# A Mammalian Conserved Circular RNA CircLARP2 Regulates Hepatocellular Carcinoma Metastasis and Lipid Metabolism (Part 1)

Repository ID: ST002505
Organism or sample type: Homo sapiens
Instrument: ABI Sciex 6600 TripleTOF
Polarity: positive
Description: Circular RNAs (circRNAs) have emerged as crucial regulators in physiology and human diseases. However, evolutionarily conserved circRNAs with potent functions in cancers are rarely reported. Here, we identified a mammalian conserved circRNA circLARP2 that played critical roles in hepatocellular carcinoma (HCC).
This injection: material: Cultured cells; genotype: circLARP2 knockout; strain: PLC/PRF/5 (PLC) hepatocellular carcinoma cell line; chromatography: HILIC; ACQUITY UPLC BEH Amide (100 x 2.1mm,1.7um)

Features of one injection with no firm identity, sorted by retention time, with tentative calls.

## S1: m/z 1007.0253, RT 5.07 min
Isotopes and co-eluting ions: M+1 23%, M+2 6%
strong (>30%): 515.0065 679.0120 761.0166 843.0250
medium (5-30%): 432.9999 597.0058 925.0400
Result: Reads as salt cluster ion (C24H36O24Na13+). Estimated probability 0.92.

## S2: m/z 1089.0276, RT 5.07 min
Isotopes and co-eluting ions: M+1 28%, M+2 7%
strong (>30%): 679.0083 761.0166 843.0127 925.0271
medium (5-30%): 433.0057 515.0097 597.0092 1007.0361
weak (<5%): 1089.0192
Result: Reads as salt cluster ion (C26H39O26Na14+). Estimated probability 0.90.

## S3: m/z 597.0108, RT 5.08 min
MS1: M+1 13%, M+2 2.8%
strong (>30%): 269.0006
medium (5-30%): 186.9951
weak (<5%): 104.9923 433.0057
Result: Reads as salt cluster ion (C14H21O14Na8+). Estimated probability 0.89.

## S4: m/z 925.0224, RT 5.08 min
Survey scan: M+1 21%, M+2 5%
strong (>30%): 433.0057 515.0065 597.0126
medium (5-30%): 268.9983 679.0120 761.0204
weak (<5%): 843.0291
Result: Reads as salt cluster ion (C22H33O22Na12+). Estimated probability 0.77.

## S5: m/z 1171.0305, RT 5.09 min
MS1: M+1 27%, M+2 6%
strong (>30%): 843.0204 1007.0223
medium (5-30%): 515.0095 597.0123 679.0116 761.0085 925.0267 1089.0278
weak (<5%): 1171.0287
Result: Reads as salt cluster ion (C28H42O28Na15+). Estimated probability 0.93.

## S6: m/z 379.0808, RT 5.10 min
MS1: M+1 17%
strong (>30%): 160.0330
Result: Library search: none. Ranked ion formulas (unconfirmed): C13H19N2O9S+ 0.12.

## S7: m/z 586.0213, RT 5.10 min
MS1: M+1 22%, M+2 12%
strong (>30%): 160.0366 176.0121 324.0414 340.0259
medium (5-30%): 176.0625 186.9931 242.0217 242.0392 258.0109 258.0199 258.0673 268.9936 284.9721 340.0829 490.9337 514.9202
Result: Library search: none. Ranked ion formulas (unconfirmed): C21H17NO17P+ 0.09.

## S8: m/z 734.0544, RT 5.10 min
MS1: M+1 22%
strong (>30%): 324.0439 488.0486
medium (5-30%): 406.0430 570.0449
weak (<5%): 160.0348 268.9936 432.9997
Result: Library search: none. Ranked ion formulas (unconfirmed): C21H25N3O24P+ 0.09.

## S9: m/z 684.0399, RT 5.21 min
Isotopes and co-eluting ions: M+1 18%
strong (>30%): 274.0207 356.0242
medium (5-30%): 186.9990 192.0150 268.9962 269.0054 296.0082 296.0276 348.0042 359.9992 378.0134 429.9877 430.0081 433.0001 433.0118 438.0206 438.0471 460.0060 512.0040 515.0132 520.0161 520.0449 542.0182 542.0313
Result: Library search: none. Ranked ion formulas (unconfirmed): C17H23N3O24P+ 0.13.

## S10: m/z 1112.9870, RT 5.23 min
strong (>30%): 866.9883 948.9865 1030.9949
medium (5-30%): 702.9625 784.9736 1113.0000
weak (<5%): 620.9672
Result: Reads as salt cluster ion (C24H39O28Na13K+). Estimated probability 0.78.

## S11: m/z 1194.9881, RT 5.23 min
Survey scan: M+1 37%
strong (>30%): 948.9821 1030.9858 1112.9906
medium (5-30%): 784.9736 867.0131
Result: Reads as salt cluster ion (C26H42O30Na14K+). Estimated probability 0.78.

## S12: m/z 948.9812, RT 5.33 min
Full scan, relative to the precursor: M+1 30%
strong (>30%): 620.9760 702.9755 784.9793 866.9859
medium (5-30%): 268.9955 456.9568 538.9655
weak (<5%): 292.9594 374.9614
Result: Reads as salt cluster ion (C20H33O24Na11K+). Estimated probability 0.79.

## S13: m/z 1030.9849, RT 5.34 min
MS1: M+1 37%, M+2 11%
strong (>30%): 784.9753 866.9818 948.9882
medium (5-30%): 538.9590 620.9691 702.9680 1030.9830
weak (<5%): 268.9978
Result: Reads as salt cluster ion (C22H36O26Na12K+). Estimated probability 0.75.

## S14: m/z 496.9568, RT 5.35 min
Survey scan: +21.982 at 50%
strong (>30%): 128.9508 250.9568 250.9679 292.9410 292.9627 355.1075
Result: Likely inorganic or metal-containing ion. Estimated probability 0.65.

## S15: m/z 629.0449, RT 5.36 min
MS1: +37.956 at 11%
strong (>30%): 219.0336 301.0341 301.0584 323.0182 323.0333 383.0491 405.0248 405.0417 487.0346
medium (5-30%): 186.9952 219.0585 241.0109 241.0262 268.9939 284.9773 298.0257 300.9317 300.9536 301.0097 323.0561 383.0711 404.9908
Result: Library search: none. Ranked ion formulas (unconfirmed): C24H23O16P2+ 0.12.

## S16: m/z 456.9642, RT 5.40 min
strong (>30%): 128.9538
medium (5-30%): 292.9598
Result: Likely inorganic or metal-containing ion. Estimated probability 0.65.
